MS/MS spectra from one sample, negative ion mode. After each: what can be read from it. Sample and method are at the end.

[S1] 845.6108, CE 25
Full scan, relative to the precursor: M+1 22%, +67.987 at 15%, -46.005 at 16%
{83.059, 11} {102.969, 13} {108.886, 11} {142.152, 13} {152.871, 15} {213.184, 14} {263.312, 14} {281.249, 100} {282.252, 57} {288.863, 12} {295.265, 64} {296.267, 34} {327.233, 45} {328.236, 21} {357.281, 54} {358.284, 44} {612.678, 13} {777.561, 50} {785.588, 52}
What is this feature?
Best ion formula, uncertain: C46H87NO10P-. What was isolated is the M+1 isotope of that ion. Eluted at 10.2 min.

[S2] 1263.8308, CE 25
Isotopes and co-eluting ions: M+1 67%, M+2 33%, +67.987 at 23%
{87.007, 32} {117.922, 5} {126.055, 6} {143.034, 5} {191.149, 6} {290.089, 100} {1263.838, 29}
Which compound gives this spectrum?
Likely formula C65H120N2O21 ([M-H]-, ion C65H119N2O21-). Class: Sphingolipids. Eluted at 10.3 min.
Ranked candidates for C65H120N2O21 [M-H]-: GM3 d18:1/24:0, CCCCCCCCCCCCCC=CC(O)C(COC1OC(CO)C(OC2OC(CO)C(O)C(OC3(C(=O)O)CC(O)C(NC(C)=O)C(C(O)C(O)CO)O3)C2O)C(O)C1O)NC(=O)CCCCCCCCCCCCCCCCCCCCCCC: 28% | GM3 d20:1/22:0, CCCCCCCCCCCCCCCC=CC(O)C(COC1OC(CO)C(OC2OC(CO)C(O)C(OC3(C(=O)O)CC(O)C(NC(C)=O)C(C(O)C(O)CO)O3)C2O)C(O)C1O)NC(=O)CCCCCCCCCCCCCCCCCCCCC: 10% | none of these: 62%
Peak formulas, by exact mass: 126.055 C6H8NO2- | 143.034 C6H7O4- | 290.089 C11H16NO8- | 1263.838 precursor

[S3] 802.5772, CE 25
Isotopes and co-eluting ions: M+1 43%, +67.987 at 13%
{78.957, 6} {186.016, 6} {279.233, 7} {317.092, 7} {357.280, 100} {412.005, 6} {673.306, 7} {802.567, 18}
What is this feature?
Likely formula C47H82NO7P ([M-H]-, ion C47H81NO7P-). Class: Glycerophospholipids. A better scan would help confirm this. Eluted at 10.3 min.
Peak formulas, by exact mass: 279.233 C18H31O2- | 357.280 C24H37O2- | 802.567 precursor

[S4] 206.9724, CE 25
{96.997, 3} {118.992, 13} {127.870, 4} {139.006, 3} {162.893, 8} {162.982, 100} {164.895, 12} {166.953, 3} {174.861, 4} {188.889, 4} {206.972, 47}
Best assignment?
Reads as inorganic or metal-containing ion. Eluted at 10.3 min.

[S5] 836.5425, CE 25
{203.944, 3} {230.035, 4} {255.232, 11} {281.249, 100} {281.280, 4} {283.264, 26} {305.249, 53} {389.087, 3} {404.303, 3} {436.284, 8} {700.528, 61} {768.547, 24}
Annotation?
Best ion formula, uncertain: C44H80NNaO10P-. Another ion of the same compound would help confirm this. The spectrum may be mixed. Eluted at 10.3 min.
Peak formulas, by exact mass: 255.232 C16H31O2- | 281.249 C18H33O2- | 283.264 C18H35O2- | 305.249 C20H33O2- | 700.528 C39H75NO7P- loss of C5H5NaO3

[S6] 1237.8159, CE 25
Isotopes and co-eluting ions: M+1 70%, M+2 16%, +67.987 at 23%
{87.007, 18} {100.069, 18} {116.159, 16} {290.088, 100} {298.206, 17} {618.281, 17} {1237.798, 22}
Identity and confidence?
Tentatively GM3 d18:0/22:0, CCCCCCCCCCCCCCCCCCCCCC(=O)NC(COC1OC(CO)C(OC2OC(CO)C(O)C(OC3(C(=O)O)CC(O)C(NC(C)=O)C(C(O)C(O)CO)O3)C2O)C(O)C1O)C(O)CCCCCCCCCCCCCCC or a related isomer (C63H118N2O21, [M-H]-). Eluted at 10.3 min.
Ranked candidates for C63H118N2O21 [M-H]-: GM3 d18:0/22:0, CCCCCCCCCCCCCCCCCCCCCC(=O)NC(COC1OC(CO)C(OC2OC(CO)C(O)C(OC3(C(=O)O)CC(O)C(NC(C)=O)C(C(O)C(O)CO)O3)C2O)C(O)C1O)C(O)CCCCCCCCCCCCCCC: 38% | GM3 d20:0/20:0, CCCCCCCCCCCCCCCCCCCC(=O)NC(COC1OC(CO)C(OC2OC(CO)C(O)C(OC3(C(=O)O)CC(O)C(NC(C)=O)C(C(O)C(O)CO)O3)C2O)C(O)C1O)C(O)CCCCCCCCCCCCCCCCC: 19% | none of these: 43%
Peak formulas, by exact mass: 290.088 C11H16NO8- | 298.206 C19H26N2O-•

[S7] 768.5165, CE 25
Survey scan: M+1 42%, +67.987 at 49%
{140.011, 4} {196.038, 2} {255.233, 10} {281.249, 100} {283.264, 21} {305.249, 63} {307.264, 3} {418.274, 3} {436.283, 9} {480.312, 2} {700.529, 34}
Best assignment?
Likely the lipid PE O-34:2 (C39H76NO7P, [M-H+HCOONa]-). Another ion of the same compound would help confirm this. Eluted at 10.3 min.
Peak formulas, by exact mass: 255.233 C16H31O2- | 281.249 C18H33O2- | 283.264 C18H35O2- | 305.249 C20H33O2- | 436.283 C21H43NO6P- | 700.529 C39H75NO7P- loss of CHNaO2

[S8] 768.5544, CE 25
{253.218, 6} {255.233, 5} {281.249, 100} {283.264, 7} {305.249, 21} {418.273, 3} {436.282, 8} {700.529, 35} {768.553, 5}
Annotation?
Best ion formula, uncertain: C43H79NO8P-. Another ion of the same compound would help confirm this. The spectrum may be mixed. Eluted at 10.4 min.
Peak formulas, by exact mass: 253.218 C16H29O2- | 255.233 C16H31O2- | 281.249 C18H33O2- | 283.264 C18H35O2- | 305.249 C20H33O2- | 436.282 C21H43NO6P- | 700.529 C39H75NO7P- loss of C4H4O | 768.553 precursor

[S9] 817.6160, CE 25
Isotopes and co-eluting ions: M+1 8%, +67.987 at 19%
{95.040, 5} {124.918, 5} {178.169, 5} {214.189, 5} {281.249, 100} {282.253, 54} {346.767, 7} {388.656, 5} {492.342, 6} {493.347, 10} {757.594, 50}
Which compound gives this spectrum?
Composition C45H87NO9P-; not identified further. What was isolated is the M+1 isotope of that ion. Eluted at 10.4 min.

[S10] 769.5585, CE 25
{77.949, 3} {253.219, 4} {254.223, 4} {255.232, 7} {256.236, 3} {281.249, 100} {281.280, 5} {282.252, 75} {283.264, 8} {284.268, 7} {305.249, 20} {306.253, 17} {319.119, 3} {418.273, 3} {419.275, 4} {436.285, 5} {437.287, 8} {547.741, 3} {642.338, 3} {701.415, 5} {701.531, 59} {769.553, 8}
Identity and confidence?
Composition C43H79NO8P-; not identified further. What was isolated is the M+1 isotope of that ion. The spectrum may be mixed. Eluted at 10.4 min.

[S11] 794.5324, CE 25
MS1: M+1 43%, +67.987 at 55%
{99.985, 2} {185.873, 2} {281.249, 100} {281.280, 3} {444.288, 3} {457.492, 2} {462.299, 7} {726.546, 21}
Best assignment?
Likely the lipid PE O-36:3 (C41H78NO7P, [M-H+HCOONa]-). Another ion of the same compound would help confirm this. Eluted at 10.4 min.
Peak formulas, by exact mass: 281.249 C18H33O2- | 462.299 C23H45NO6P- | 726.546 C41H77NO7P- loss of CHNaO2

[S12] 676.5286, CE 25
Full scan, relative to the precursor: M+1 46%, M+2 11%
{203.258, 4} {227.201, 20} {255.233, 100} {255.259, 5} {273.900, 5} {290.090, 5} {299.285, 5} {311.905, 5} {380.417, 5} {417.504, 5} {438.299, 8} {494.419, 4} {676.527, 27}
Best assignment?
Likely formula C37H76NO7P ([M-H]-, ion C37H75NO7P-). Class: Glycerophospholipids. Eluted at 10.5 min.
Peak formulas, by exact mass: 227.201 C14H27O2- | 255.233 C16H31O2- | 438.299 C21H45NO6P- | 676.527 precursor

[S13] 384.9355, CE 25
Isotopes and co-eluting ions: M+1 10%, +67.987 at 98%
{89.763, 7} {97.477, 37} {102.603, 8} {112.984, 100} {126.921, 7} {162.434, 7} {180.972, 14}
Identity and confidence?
Probably not a sample metabolite as such: salt cluster ion, C6O6F9Na2-. A better scan would help confirm this. Eluted at 10.5 min.

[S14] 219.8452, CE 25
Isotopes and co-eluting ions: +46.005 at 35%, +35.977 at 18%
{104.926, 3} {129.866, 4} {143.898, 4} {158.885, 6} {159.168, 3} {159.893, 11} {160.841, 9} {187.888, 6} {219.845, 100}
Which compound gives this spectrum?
Reads as inorganic or metal-containing ion. Eluted at 10.5 min.

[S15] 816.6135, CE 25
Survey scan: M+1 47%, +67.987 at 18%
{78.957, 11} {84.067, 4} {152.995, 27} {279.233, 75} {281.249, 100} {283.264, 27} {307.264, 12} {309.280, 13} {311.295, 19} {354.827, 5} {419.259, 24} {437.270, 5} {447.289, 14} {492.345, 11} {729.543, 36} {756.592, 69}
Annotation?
A weak lead: PC O-36:2, C44H86NO7P, [M+HCOO]-. Eluted at 10.5 min.
Peak formulas, by exact mass: 279.233 C18H31O2- | 281.249 C18H33O2- | 283.264 C18H35O2- | 307.264 C20H35O2- | 309.280 C20H37O2- | 311.295 C20H39O2- | 419.259 C28H35O3- | 437.270 C28H37O4- | 447.289 C30H39O3- | 492.345 C25H51NO6P- | 729.543 C41H78O8P- loss of C4H9NO | 756.592 C43H83NO7P- loss of C2H4O2

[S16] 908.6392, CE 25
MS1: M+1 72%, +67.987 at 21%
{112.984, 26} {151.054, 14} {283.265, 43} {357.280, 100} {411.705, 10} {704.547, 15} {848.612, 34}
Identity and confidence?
Likely formula C50H90NO8P ([M+HCOO]-, ion C51H91NO10P-). Eluted at 10.5 min.

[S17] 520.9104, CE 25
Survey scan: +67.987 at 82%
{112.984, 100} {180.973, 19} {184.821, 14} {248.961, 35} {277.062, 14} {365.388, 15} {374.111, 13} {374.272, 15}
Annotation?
Reads as inorganic or metal-containing ion. Eluted at 10.5 min.

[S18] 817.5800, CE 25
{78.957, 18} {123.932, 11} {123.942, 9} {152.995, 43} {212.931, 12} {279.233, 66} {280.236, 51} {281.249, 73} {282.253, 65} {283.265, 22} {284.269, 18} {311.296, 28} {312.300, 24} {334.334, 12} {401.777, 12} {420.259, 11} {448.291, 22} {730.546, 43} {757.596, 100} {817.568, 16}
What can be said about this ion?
Composition C44H83NO10P-; not identified further. What was isolated is the M+1 isotope of that ion. The spectrum may be mixed. Eluted at 10.6 min.

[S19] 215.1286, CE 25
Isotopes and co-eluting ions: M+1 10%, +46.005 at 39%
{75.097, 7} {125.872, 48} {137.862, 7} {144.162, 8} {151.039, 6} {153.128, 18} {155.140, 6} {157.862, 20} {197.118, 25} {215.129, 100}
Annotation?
Best ion formula, uncertain: C11H19O4-. This spectrum alone may not be enough to confirm it. Eluted at 10.6 min.

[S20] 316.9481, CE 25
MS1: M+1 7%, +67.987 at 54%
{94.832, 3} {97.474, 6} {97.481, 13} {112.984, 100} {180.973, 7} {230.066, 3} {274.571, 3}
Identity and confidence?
Reads as inorganic or metal-containing ion. A better scan would help confirm this. Eluted at 10.6 min.

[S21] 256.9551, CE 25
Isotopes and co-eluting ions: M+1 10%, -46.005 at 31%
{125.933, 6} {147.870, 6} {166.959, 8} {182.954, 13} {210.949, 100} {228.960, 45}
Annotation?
Reads as inorganic or metal-containing ion. Eluted at 10.6 min.

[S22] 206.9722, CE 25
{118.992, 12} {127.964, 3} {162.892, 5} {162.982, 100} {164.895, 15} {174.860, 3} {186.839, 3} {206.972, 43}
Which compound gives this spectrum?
Reads as inorganic or metal-containing ion. Eluted at 10.6 min.

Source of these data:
Sample origin: Homo sapiens
Mass spectrometer: Thermo Q Exactive Orbitrap
This injection: blank injection
Extract: methanol-chloroform lipid extraction
Strain: RCC4
Method: negative ion mode
Genotype: control shRNA (shNC)
Material: renal cancer cells
Medium: DMEM with 10% fetal bovine serum
Dataset: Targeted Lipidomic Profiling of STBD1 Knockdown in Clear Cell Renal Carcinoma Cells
